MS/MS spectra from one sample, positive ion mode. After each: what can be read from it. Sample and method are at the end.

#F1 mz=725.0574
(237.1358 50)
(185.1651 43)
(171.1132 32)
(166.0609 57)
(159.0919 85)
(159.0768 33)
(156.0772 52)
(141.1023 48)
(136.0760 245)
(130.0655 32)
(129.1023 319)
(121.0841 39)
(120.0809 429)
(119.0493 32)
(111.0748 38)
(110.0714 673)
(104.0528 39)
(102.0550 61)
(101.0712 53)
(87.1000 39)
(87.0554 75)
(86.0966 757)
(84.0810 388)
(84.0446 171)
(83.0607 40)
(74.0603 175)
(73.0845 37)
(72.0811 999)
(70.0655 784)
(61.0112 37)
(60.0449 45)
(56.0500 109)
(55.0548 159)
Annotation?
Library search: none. Formula: undetermined. Low-mass fragments fit 159.0919 C10H11N2+, 156.0772 C6H10N3O2+, 110.0714 C5H8N3+, 102.0550 C4H8NO2+, 101.0712 C4H9N2O+, 87.0554 C3H7N2O+, 86.0966 C5H12N+, 84.0810 C5H10N+, 84.0446 C4H6NO+, 74.0603 C3H8NO+, 72.0811 C4H10N+, 70.0655 C4H8N+, 56.0500 C3H6N+, 55.0548 C4H7+. Often a marker: 110.0714 (histidine immonium), 86.0966 (leucine or isoleucine immonium), 84.0810 (lysine or pipecolate immonium); isomers are possible. Eluted at 3.9 min.

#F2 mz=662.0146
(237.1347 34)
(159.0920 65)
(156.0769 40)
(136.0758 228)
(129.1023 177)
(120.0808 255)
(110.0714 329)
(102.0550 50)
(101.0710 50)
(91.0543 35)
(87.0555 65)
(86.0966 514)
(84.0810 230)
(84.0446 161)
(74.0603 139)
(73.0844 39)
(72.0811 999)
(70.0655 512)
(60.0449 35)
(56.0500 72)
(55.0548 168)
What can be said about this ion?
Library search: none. Formula: undetermined. Low-mass fragments fit 159.0920 C10H11N2+, 110.0714 C5H8N3+, 101.0710 C4H9N2O+, 87.0555 C3H7N2O+, 86.0966 C5H12N+, 84.0810 C5H10N+, 84.0446 C4H6NO+, 74.0603 C3H8NO+, 72.0811 C4H10N+, 70.0655 C4H8N+, 56.0500 C3H6N+, 55.0548 C4H7+. Often a marker: 110.0714 (histidine immonium), 86.0966 (leucine or isoleucine immonium), 84.0810 (lysine or pipecolate immonium); isomers are possible. Eluted at 3.9 min.

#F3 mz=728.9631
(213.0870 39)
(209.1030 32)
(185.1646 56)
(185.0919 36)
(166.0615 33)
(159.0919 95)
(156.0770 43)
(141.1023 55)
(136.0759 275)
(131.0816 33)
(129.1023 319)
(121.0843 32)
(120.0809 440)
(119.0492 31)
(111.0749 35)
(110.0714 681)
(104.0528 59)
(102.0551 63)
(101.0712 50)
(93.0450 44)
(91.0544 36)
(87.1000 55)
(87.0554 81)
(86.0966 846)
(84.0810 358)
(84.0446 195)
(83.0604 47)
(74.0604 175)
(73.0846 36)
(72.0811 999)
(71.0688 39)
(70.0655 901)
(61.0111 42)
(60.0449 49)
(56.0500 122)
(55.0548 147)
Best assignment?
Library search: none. Formula: undetermined. Low-mass fragments fit 159.0919 C10H11N2+, 141.1023 C7H13N2O+, 110.0714 C5H8N3+, 102.0551 C4H8NO2+, 101.0712 C4H9N2O+, 87.0554 C3H7N2O+, 86.0966 C5H12N+, 84.0810 C5H10N+, 84.0446 C4H6NO+, 74.0604 C3H8NO+, 72.0811 C4H10N+, 70.0655 C4H8N+, 56.0500 C3H6N+, 55.0548 C4H7+. Often a marker: 110.0714 (histidine immonium), 86.0966 (leucine or isoleucine immonium), 84.0810 (lysine or pipecolate immonium); isomers are possible. Eluted at 3.9 min.

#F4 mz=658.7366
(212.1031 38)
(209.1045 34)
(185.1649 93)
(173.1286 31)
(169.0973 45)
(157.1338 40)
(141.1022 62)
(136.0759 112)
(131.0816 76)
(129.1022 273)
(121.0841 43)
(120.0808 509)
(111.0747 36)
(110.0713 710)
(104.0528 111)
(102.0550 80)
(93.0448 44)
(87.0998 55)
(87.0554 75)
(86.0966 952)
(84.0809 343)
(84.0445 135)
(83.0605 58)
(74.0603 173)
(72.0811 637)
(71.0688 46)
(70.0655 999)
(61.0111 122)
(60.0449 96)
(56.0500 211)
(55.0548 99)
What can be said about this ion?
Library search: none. Formula: undetermined. Low-mass fragments fit 141.1022 C7H13N2O+, 131.0816 C5H11N2O2+, 110.0713 C5H8N3+, 102.0550 C4H8NO2+, 87.0554 C3H7N2O+, 86.0966 C5H12N+, 84.0809 C5H10N+, 84.0445 C4H6NO+, 83.0605 C4H7N2+, 74.0603 C3H8NO+, 72.0811 C4H10N+, 70.0655 C4H8N+, 60.0449 C2H6NO+, 56.0500 C3H6N+, 55.0548 C4H7+. Often a marker: 110.0713 (histidine immonium), 86.0966 (leucine or isoleucine immonium), 84.0809 (lysine or pipecolate immonium); isomers are possible. Eluted at 3.9 min.

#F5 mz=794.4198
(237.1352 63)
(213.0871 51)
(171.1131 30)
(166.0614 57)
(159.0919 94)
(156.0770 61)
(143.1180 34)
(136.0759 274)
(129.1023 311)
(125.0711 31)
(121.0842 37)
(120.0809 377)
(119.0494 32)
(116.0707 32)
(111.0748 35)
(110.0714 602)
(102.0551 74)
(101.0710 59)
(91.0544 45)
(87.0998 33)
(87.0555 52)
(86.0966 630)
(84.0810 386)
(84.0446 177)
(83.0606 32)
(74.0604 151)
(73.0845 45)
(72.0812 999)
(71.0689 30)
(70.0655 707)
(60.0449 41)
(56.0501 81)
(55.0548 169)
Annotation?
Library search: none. Formula: undetermined. Low-mass fragments fit 159.0919 C10H11N2+, 156.0770 C6H10N3O2+, 110.0714 C5H8N3+, 102.0551 C4H8NO2+, 101.0710 C4H9N2O+, 87.0555 C3H7N2O+, 86.0966 C5H12N+, 84.0810 C5H10N+, 84.0446 C4H6NO+, 74.0604 C3H8NO+, 72.0812 C4H10N+, 70.0655 C4H8N+, 56.0501 C3H6N+, 55.0548 C4H7+. Often a marker: 110.0714 (histidine immonium), 86.0966 (leucine or isoleucine immonium), 84.0810 (lysine or pipecolate immonium); isomers are possible. Eluted at 3.9 min.

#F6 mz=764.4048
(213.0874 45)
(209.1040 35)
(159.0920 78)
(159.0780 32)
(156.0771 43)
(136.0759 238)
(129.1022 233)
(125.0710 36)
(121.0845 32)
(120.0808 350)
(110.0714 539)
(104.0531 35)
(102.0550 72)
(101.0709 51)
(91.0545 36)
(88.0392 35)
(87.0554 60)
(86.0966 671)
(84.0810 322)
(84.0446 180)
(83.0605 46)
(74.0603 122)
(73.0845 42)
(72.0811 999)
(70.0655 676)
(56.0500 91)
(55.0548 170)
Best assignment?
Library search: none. Formula: undetermined. Low-mass fragments fit 159.0920 C10H11N2+, 110.0714 C5H8N3+, 102.0550 C4H8NO2+, 101.0709 C4H9N2O+, 87.0554 C3H7N2O+, 86.0966 C5H12N+, 84.0810 C5H10N+, 84.0446 C4H6NO+, 74.0603 C3H8NO+, 72.0811 C4H10N+, 70.0655 C4H8N+, 56.0500 C3H6N+, 55.0548 C4H7+. Often a marker: 110.0714 (histidine immonium), 86.0966 (leucine or isoleucine immonium), 84.0810 (lysine or pipecolate immonium); isomers are possible. Eluted at 3.9 min.

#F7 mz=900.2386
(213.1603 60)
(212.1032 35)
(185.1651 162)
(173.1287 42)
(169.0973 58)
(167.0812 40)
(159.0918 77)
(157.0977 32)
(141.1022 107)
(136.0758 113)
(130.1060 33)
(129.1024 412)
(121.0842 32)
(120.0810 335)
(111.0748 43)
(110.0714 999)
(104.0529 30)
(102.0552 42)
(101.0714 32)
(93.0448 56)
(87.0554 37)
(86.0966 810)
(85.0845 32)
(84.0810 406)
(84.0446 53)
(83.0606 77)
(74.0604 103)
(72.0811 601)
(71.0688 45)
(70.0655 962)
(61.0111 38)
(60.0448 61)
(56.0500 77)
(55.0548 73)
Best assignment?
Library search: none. Formula: undetermined. Low-mass fragments fit 169.0973 C8H13N2O2+, 159.0918 C10H11N2+, 141.1022 C7H13N2O+, 110.0714 C5H8N3+, 93.0448 C5H5N2+, 86.0966 C5H12N+, 84.0810 C5H10N+, 84.0446 C4H6NO+, 83.0606 C4H7N2+, 74.0604 C3H8NO+, 72.0811 C4H10N+, 70.0655 C4H8N+, 60.0448 C2H6NO+, 56.0500 C3H6N+, 55.0548 C4H7+. Often a marker: 110.0714 (histidine immonium), 86.0966 (leucine or isoleucine immonium), 84.0810 (lysine or pipecolate immonium); isomers are possible. Eluted at 3.8 min.

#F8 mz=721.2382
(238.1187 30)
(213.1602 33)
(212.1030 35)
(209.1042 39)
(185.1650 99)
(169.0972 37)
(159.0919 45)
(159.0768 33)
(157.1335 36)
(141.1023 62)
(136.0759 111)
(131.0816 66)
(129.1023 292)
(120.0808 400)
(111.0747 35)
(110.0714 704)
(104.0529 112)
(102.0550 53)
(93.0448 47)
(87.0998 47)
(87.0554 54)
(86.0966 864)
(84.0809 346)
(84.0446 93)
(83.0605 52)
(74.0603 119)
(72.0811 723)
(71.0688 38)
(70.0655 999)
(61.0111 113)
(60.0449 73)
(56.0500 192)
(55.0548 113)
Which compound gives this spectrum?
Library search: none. Formula: undetermined. Low-mass fragments fit 141.1023 C7H13N2O+, 131.0816 C5H11N2O2+, 110.0714 C5H8N3+, 102.0550 C4H8NO2+, 87.0554 C3H7N2O+, 86.0966 C5H12N+, 84.0809 C5H10N+, 84.0446 C4H6NO+, 83.0605 C4H7N2+, 74.0603 C3H8NO+, 72.0811 C4H10N+, 70.0655 C4H8N+, 60.0449 C2H6NO+, 56.0500 C3H6N+, 55.0548 C4H7+. Often a marker: 110.0714 (histidine immonium), 86.0966 (leucine or isoleucine immonium), 84.0809 (lysine or pipecolate immonium); isomers are possible. Eluted at 3.9 min.

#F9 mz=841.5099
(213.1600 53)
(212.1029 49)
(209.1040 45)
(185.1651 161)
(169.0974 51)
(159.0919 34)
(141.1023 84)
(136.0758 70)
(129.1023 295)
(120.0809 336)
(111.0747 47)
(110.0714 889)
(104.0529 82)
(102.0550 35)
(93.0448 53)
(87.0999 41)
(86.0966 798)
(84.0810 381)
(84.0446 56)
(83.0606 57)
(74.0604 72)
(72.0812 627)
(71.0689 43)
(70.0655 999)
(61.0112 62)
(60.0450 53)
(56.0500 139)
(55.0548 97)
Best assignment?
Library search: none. Formula: undetermined. Low-mass fragments fit 169.0974 C8H13N2O2+, 141.1023 C7H13N2O+, 110.0714 C5H8N3+, 93.0448 C5H5N2+, 86.0966 C5H12N+, 84.0810 C5H10N+, 84.0446 C4H6NO+, 83.0606 C4H7N2+, 74.0604 C3H8NO+, 72.0812 C4H10N+, 70.0655 C4H8N+, 60.0450 C2H6NO+, 56.0500 C3H6N+, 55.0548 C4H7+. Often a marker: 110.0714 (histidine immonium), 86.0966 (leucine or isoleucine immonium), 84.0810 (lysine or pipecolate immonium); isomers are possible. Eluted at 3.8 min.

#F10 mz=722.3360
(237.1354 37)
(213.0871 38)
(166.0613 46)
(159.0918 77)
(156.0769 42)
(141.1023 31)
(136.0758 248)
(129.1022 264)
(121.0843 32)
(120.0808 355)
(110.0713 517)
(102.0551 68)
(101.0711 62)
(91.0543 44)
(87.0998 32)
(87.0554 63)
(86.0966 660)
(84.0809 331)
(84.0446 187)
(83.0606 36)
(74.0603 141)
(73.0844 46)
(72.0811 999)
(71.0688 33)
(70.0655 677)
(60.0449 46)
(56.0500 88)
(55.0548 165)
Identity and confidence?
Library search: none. Formula: undetermined. Low-mass fragments fit 159.0918 C10H11N2+, 110.0713 C5H8N3+, 102.0551 C4H8NO2+, 101.0711 C4H9N2O+, 87.0554 C3H7N2O+, 86.0966 C5H12N+, 84.0809 C5H10N+, 84.0446 C4H6NO+, 74.0603 C3H8NO+, 72.0811 C4H10N+, 70.0655 C4H8N+, 56.0500 C3H6N+, 55.0548 C4H7+. Often a marker: 110.0713 (histidine immonium), 86.0966 (leucine or isoleucine immonium), 84.0809 (lysine or pipecolate immonium); isomers are possible. Eluted at 3.9 min.

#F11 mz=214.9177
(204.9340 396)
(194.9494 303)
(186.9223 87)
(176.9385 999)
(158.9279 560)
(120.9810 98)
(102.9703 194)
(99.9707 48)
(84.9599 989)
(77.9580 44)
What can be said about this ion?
Reads as inorganic or metal-containing ion. Confidence 0.80. Eluted at 3.8 min.

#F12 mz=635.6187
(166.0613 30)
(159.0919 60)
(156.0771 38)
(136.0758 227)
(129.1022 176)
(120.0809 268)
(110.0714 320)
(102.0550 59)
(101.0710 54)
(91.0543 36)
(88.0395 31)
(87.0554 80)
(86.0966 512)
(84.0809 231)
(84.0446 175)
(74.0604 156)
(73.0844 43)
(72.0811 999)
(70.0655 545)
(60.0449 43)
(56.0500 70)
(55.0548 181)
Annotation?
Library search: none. Formula: undetermined. Low-mass fragments fit 159.0919 C10H11N2+, 110.0714 C5H8N3+, 102.0550 C4H8NO2+, 101.0710 C4H9N2O+, 87.0554 C3H7N2O+, 86.0966 C5H12N+, 84.0809 C5H10N+, 84.0446 C4H6NO+, 74.0604 C3H8NO+, 72.0811 C4H10N+, 70.0655 C4H8N+, 56.0500 C3H6N+, 55.0548 C4H7+. Often a marker: 110.0714 (histidine immonium), 86.0966 (leucine or isoleucine immonium), 84.0809 (lysine or pipecolate immonium); isomers are possible. Eluted at 3.9 min.

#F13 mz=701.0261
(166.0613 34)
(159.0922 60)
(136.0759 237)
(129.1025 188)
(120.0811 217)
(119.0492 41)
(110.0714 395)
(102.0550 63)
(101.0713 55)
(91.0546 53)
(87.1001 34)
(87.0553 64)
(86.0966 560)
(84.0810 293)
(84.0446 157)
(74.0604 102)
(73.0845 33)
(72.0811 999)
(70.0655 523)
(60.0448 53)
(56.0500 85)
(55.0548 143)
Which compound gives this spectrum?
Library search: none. Formula: undetermined. Low-mass fragments fit 159.0922 C10H11N2+, 110.0714 C5H8N3+, 102.0550 C4H8NO2+, 101.0713 C4H9N2O+, 91.0546 C7H7+, 87.0553 C3H7N2O+, 86.0966 C5H12N+, 84.0810 C5H10N+, 84.0446 C4H6NO+, 74.0604 C3H8NO+, 72.0811 C4H10N+, 70.0655 C4H8N+, 60.0448 C2H6NO+, 56.0500 C3H6N+, 55.0548 C4H7+. Often a marker: 110.0714 (histidine immonium), 86.0966 (leucine or isoleucine immonium), 84.0810 (lysine or pipecolate immonium); isomers are possible. Eluted at 3.9 min.

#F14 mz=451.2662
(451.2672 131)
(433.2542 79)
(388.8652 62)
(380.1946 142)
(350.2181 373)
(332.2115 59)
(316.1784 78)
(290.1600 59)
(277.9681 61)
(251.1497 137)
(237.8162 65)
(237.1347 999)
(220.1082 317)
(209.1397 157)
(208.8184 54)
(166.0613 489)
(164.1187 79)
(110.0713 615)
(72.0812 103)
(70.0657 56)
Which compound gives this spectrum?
Ion formula probably C21H35N6O5+. Confidence 0.80. Eluted at 2.2 min.
Peak formulas, by exact mass: 70.0657 C4H8N+ | 72.0812 C4H10N+ | 110.0713 C5H8N3+ | 164.1187 C9H14N3+ | 166.0613 C7H8N3O2+ | 209.1397 C10H17N4O+ | 220.1082 C11H14N3O2+ | 237.1347 C11H17N4O2+ | 251.1497 C12H19N4O2+ | 350.2181 C17H28N5O3+ | 451.2672 C21H35N6O5+ (precursor)

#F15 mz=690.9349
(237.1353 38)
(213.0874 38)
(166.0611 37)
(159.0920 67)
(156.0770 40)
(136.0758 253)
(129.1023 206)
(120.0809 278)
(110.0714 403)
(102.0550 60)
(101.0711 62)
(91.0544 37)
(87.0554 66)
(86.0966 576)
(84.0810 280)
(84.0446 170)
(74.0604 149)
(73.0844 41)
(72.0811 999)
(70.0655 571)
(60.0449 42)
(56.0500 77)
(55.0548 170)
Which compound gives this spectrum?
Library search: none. Formula: undetermined. Low-mass fragments fit 159.0920 C10H11N2+, 110.0714 C5H8N3+, 102.0550 C4H8NO2+, 101.0711 C4H9N2O+, 87.0554 C3H7N2O+, 86.0966 C5H12N+, 84.0810 C5H10N+, 84.0446 C4H6NO+, 74.0604 C3H8NO+, 72.0811 C4H10N+, 70.0655 C4H8N+, 56.0500 C3H6N+, 55.0548 C4H7+. Often a marker: 110.0714 (histidine immonium), 86.0966 (leucine or isoleucine immonium), 84.0810 (lysine or pipecolate immonium); isomers are possible. Eluted at 3.9 min.

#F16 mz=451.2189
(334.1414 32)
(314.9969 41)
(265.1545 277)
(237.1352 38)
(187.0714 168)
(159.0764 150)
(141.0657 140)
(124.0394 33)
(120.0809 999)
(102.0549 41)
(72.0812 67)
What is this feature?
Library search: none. Ranked ion formulas (unconfirmed): C21H31N4O7+ (85% of fragment height). Low-mass fragments fit 159.0764 C6H11N2O3+, 141.0657 C6H9N2O2+, 72.0812 C4H10N+. Eluted at 2.4 min.

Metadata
Source: Homo sapiens
Instrument: Q Exactive
Sample metadata: clinical group: rheumatoid arthritis; treatment: Rox diet; material: feces
Data set: Pilot Data - Human Rheumatoid arthritis
Tags: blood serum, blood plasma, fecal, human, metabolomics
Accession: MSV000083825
